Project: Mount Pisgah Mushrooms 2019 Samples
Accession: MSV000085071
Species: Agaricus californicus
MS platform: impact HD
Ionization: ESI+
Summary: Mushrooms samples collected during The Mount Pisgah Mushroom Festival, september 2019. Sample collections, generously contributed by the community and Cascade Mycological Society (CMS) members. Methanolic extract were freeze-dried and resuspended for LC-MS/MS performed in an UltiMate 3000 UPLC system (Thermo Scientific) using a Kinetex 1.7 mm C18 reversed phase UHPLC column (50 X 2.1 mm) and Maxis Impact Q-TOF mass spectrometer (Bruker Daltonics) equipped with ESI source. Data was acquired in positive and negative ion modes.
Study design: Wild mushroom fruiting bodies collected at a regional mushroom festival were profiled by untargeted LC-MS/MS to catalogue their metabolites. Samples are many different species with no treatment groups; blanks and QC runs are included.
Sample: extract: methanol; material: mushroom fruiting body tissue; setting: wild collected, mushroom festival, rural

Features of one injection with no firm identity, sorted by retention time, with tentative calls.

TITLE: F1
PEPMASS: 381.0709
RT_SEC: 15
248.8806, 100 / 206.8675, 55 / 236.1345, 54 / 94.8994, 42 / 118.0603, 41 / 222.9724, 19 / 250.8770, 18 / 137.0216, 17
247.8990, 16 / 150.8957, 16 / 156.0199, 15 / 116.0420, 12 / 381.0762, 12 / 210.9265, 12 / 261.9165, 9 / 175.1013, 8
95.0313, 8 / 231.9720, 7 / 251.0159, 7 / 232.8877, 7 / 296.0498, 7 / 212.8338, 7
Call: Reads as inorganic or metal-containing ion. This scan alone may not settle the call.

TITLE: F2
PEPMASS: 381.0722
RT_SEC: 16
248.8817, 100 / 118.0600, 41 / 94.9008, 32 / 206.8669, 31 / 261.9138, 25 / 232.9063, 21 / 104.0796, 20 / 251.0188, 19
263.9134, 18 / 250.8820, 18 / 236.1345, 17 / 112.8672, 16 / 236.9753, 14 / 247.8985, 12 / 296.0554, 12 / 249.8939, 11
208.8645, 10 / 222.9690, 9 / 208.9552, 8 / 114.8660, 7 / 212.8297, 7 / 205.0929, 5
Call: Reads as inorganic or metal-containing ion.

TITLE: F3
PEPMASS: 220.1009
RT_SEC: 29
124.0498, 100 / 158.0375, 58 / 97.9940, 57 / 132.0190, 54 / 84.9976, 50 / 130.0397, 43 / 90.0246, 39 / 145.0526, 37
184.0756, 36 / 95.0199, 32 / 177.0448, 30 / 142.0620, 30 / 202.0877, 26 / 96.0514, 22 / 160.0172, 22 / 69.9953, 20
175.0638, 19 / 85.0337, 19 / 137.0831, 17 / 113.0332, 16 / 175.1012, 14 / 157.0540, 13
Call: Not annotated.

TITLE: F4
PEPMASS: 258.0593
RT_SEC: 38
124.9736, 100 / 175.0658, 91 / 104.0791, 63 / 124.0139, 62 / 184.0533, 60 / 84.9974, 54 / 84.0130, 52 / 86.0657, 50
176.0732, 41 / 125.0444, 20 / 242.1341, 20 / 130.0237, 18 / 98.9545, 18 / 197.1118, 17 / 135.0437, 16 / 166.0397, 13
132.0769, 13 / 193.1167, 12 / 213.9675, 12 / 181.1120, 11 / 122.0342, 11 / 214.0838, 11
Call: Fragments with one fitting formula: 122.0342 C5H4N3O+.

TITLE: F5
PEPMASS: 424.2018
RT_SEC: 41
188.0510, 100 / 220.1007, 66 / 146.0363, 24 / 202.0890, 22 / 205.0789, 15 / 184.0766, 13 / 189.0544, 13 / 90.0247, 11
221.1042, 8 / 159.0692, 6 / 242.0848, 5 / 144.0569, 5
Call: Unknown.

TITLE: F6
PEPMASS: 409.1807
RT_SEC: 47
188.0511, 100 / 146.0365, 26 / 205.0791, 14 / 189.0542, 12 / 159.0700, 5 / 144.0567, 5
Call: No confident match or formula.

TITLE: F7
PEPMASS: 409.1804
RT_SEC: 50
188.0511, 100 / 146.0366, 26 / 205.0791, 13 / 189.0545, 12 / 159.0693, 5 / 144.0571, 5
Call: Not annotated.

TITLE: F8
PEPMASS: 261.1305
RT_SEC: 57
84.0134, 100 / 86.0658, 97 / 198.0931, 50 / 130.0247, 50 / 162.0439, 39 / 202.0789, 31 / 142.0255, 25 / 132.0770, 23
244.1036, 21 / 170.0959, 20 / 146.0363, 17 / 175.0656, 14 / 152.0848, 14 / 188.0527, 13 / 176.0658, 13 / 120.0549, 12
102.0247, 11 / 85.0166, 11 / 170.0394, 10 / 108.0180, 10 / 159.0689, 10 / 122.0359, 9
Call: Mass differences fit NH3 to 244.1036. Fragments with one fitting formula: 120.0549 C6H6N3+.

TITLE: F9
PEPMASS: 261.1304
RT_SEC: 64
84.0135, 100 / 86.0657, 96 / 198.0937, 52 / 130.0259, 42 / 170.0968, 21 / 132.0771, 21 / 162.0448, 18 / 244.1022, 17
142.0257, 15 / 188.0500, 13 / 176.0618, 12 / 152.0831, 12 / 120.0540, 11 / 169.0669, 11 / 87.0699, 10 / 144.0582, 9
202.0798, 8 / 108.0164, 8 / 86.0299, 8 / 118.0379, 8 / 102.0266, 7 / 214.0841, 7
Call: Mass differences fit NH3 to 244.1022.

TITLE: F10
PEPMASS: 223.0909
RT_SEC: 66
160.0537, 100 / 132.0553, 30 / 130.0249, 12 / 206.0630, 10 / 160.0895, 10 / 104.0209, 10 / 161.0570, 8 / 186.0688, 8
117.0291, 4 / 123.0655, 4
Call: Mass differences fit NH3 to 206.0630.

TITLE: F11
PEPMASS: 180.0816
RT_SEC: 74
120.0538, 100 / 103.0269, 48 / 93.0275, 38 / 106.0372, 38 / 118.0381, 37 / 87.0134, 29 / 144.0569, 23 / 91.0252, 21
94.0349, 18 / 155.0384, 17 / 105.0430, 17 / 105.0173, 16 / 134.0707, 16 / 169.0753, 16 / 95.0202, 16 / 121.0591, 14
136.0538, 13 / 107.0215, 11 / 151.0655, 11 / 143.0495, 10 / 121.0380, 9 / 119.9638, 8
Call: Unassigned.

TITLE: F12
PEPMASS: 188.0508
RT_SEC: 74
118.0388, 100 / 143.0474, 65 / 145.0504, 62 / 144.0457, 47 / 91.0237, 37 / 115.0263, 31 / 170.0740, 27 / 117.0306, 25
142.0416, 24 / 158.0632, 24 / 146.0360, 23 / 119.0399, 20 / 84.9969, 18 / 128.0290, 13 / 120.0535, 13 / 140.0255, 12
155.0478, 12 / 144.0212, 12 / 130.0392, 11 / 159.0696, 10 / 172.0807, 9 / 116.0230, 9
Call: Mass differences fit C2H4O2 to 128.0290.

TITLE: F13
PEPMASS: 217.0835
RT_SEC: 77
144.0568, 100 [C10H8O+•] / 174.0462, 26 / 154.0991, 17 / 119.0234, 16 / 147.0336, 13 / 175.0538, 12 / 91.0239, 12 / 98.0315, 11
143.0497, 9 [C10H7O+ loss of CH7NaO2] / 145.0591, 8 / 130.0382, 7 / 155.0416, 7 / 217.0817, 7 [C11H14NaO3+ (precursor)] / 121.0382, 6 / 103.0255, 6 / 139.0518, 6
135.0547, 5 / 115.0270, 5 / 200.1092, 5 / 188.0578, 5 / 173.0557, 5 / 117.0382, 4
Call: Best ion formula, uncertain: C11H14NaO3+.
Candidates for C11H14O3 [M+Na]+, with the chance of each: 0.24 (4-Methylphenoxy) acetic acid ethyl ester, CCOC(=O)COc1ccc(C)cc1 | 0.76 other

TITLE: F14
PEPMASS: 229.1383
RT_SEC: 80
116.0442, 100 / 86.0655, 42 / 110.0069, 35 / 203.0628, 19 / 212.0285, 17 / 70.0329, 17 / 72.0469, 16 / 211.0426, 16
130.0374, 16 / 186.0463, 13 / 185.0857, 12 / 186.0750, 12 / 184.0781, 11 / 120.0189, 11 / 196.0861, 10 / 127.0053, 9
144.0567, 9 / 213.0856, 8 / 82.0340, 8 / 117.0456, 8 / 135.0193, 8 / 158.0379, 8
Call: No annotation.

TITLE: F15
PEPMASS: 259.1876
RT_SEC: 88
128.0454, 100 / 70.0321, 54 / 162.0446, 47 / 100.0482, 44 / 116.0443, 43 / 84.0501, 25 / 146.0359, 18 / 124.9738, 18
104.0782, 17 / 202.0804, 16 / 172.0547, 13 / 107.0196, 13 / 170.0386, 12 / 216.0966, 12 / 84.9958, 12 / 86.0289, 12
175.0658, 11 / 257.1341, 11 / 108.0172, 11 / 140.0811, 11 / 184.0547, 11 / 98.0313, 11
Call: Fragments with one fitting formula: 140.0811 C6H10N3O+.

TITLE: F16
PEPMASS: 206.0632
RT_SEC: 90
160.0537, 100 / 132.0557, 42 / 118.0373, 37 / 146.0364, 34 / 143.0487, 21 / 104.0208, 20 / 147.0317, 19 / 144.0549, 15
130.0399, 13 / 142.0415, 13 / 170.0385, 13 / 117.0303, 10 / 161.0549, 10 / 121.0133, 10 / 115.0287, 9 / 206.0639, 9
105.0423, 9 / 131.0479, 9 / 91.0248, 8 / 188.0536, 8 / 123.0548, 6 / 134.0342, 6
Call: Fragments with one fitting formula: 144.0549 C8H6N3+, 130.0399 C7H4N3+.

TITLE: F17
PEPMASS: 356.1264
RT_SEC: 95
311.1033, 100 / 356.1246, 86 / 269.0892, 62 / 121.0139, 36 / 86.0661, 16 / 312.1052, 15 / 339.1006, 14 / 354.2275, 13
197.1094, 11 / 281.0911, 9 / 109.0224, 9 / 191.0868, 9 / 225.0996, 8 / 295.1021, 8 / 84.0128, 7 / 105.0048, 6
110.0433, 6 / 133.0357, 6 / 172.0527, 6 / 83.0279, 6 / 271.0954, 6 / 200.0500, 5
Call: Ranked ion formulas (unconfirmed): C16H23NO6P+ (63% of fragment height). If right, neutral C16H22NO6P, [M+H]+. Assuming C16H23NO6P+: assigned ions: 339.1006 C16H20O6P+, 311.1033 C15H20O5P+. Mass differences fit CH3NO to 311.1033.

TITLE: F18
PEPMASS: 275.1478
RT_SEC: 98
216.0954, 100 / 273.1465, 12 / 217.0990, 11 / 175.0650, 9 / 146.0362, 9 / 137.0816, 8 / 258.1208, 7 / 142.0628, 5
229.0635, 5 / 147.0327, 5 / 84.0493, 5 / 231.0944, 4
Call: No confident match or formula.

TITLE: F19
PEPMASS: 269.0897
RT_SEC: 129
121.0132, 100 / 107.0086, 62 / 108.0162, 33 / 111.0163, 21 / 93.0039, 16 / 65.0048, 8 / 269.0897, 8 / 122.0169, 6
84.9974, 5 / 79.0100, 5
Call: Ranked ion formulas (unconfirmed): C10H13N4O5+ (64% of fragment height).

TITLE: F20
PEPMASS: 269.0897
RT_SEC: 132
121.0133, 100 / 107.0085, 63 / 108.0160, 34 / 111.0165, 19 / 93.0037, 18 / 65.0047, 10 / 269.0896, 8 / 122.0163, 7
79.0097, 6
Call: Ranked ion formulas (unconfirmed): C10H13N4O5+ (59% of fragment height).

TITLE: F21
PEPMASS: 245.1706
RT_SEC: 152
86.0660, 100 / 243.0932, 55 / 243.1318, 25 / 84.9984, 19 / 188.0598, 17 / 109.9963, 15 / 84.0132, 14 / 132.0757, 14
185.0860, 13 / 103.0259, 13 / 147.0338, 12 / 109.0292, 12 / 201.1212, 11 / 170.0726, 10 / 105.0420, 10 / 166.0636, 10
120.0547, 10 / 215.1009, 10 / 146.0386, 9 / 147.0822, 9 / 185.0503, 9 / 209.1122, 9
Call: Not annotated.

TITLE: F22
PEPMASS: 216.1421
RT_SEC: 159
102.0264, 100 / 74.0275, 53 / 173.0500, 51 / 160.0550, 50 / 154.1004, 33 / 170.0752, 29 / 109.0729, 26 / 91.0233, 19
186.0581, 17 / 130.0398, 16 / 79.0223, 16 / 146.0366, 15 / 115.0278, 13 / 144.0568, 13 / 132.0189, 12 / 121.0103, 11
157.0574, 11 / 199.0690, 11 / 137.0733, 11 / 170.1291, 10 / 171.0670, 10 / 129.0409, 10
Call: No annotation.
